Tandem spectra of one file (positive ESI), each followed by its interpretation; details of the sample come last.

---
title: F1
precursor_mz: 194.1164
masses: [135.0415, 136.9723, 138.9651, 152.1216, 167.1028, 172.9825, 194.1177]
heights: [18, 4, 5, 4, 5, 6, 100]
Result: Best ion formula, uncertain: C11H16NO2+. Elutes at 633 s.

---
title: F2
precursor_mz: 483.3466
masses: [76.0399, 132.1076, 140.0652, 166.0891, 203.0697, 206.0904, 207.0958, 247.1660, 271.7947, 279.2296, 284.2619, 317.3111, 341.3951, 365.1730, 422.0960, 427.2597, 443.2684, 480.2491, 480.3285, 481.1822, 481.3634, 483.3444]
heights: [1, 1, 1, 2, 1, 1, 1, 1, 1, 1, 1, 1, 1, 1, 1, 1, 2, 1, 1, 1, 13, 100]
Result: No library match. No confident formula. Small ions: 76.0399 C2H6NO2+. Elutes at 630 s.

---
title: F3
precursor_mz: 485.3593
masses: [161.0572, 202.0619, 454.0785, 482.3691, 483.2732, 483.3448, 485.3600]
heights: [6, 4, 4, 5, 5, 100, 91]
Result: Best ion formula, uncertain: C29H50NaO4+. This ion alone may not settle the call. Elutes at 632 s.

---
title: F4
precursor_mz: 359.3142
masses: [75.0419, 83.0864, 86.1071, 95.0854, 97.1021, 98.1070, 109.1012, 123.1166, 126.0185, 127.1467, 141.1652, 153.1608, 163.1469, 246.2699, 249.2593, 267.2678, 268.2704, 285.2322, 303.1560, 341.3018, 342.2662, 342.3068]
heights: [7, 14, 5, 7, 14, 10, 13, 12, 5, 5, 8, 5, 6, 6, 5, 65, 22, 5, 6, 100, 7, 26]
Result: Assigned ions: 341.3018 C21H41O3+, 267.2678 C18H35O+, 83.0864 C6H11+. Tentatively the lipid MG 18:0 (C21H42O4, [M+H]+). (p = 0.64). Elutes at 635 s.

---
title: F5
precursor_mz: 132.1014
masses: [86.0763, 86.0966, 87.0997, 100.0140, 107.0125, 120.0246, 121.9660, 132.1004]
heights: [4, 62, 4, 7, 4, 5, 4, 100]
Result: Ion C6H14NO2+, likely [M+H]+ of C6H13NO2; structure open. Class: Carboxylic acids and derivatives. A better scan would help confirm this. (p = 0.88). Elutes at 633 s.
Possible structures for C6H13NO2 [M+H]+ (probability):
  Isoleucine, CCC(C)C(N)C(=O)O: 0.30
  Leucine, CC(C)CC(N)C(=O)O: 0.04
  not listed: 0.66

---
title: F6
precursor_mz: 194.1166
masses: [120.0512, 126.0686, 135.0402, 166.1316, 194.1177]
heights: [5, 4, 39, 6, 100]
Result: Best ion formula, uncertain: C11H16NO2+. Elutes at 632 s.

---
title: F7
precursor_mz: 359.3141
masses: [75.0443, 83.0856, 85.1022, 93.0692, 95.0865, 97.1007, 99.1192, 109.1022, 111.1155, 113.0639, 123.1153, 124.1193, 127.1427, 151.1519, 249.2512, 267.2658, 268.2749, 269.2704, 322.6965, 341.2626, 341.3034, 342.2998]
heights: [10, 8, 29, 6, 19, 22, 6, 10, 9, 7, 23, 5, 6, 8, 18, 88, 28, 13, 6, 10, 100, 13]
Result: Peaks explained: 341.3034 C21H41O3+, 267.2658 C18H35O+, 123.1153 C9H15+, 97.1007 C7H13+. Likely the lipid MG 18:0 (C21H42O4, [M+H]+). (p = 0.70). Elutes at 634 s.

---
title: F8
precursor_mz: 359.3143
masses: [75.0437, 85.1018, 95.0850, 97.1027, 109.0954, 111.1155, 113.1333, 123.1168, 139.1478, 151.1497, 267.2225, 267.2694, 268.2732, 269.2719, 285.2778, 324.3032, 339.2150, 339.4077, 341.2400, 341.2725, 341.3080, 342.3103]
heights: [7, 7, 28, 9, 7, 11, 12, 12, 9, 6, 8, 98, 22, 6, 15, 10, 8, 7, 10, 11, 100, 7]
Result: The ion is C21H43O4+. A better scan would help confirm this. Elutes at 632 s.

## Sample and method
Sample origin: Mus musculus
MS platform: maXis
Study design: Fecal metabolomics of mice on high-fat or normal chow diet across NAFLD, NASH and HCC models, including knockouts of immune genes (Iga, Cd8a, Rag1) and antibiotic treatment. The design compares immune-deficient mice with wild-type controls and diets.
Extract: ethanol-water (9:1)
Strain: C57Bl/6
Method: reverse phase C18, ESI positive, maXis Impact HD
Material: feces
Time: 5 months
Antibiotics: none
Health: FVB, NASH driven HCC
Treatment: high-fat diet
Project: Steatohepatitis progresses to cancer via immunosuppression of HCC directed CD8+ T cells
